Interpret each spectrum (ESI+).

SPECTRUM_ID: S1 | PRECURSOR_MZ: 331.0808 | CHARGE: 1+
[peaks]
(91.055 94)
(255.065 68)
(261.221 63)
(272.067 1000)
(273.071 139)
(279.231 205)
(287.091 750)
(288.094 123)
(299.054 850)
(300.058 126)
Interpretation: By mass alone: 91.055 C7H7+. No confident formula. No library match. Elutes at 45.7 min.

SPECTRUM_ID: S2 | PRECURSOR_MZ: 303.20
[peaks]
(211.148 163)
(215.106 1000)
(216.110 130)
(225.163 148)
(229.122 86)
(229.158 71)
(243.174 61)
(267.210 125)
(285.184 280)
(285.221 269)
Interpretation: Probably not a sample metabolite as such: calcium adduct ion, CaC16H29N3+. Elutes at 45.7 min.

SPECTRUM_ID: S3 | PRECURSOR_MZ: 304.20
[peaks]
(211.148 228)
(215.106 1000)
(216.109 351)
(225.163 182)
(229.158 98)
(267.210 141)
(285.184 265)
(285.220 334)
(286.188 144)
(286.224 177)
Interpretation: No confident formula. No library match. Elutes at 45.7 min.

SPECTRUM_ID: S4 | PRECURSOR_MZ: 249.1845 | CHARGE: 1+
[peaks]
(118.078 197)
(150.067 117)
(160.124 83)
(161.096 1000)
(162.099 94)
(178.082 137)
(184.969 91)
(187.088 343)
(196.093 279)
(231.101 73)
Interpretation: No confident formula. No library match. Elutes at 45.8 min.

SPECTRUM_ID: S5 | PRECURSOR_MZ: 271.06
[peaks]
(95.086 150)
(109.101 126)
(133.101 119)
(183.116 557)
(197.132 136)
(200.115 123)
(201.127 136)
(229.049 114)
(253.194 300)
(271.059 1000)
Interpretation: No confident formula. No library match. Elutes at 45.8 min.

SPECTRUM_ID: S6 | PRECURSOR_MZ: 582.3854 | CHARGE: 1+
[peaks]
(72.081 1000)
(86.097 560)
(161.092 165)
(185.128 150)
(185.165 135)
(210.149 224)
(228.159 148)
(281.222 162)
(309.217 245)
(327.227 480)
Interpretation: By mass alone: 161.092 C6H13N2O3+. No confident formula. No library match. Elutes at 45.9 min.

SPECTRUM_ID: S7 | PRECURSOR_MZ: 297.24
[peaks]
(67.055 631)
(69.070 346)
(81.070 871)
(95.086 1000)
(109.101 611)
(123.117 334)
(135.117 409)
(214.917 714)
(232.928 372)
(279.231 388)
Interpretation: By mass alone: 95.086 C7H11+. No confident formula. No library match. Elutes at 45.9 min.

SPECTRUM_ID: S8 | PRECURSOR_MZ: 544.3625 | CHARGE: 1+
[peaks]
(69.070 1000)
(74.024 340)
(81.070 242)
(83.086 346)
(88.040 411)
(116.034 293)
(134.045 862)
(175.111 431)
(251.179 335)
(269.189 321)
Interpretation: By mass alone: 116.034 C4H6NO3+. No confident formula. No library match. Elutes at 46.0 min.

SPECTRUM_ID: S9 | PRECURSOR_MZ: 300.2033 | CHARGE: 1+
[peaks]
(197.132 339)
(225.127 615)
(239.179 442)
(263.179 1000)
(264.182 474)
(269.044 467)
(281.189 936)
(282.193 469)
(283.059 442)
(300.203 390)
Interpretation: No confident formula. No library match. Elutes at 46.0 min.

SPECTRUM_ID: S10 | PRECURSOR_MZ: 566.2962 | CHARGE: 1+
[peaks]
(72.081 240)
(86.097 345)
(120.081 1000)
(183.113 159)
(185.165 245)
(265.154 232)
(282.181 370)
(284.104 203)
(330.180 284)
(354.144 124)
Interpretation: By mass alone: 120.081 C8H10N+. Possible markers: 120.081 (phenylalanine immonium). No confident formula. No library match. Elutes at 46.0 min.

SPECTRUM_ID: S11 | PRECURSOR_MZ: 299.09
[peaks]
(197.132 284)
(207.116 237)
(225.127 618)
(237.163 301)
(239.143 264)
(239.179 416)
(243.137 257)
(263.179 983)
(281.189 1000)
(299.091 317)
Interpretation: No confident formula. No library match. Elutes at 46.0 min.

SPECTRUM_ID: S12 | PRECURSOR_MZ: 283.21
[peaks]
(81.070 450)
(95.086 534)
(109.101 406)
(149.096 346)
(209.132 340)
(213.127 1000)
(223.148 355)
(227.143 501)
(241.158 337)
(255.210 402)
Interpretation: By mass alone: 109.101 C8H13+, 95.086 C7H11+. No confident formula. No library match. Elutes at 46.1 min.

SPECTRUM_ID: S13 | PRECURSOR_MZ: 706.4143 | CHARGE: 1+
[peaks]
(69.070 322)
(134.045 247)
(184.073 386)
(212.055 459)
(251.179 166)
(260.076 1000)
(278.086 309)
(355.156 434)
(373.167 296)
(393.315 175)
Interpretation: No confident formula. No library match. Elutes at 46.1 min.

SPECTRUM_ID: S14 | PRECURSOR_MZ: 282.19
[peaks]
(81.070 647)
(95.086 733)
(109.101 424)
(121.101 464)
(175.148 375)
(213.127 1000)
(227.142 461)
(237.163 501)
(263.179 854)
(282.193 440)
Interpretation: By mass alone: 109.101 C8H13+, 95.086 C7H11+. No confident formula. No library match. Elutes at 46.1 min.

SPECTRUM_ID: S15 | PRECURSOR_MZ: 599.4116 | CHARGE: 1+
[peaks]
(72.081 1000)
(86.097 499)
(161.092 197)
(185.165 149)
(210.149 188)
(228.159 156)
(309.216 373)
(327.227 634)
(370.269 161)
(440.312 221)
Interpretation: By mass alone: 161.092 C6H13N2O3+. No confident formula. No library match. Elutes at 46.1 min.

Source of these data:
Species: Aspergillus wentii
Instrument: Q Exactive
Project: FAC-MS A terreus
MassIVE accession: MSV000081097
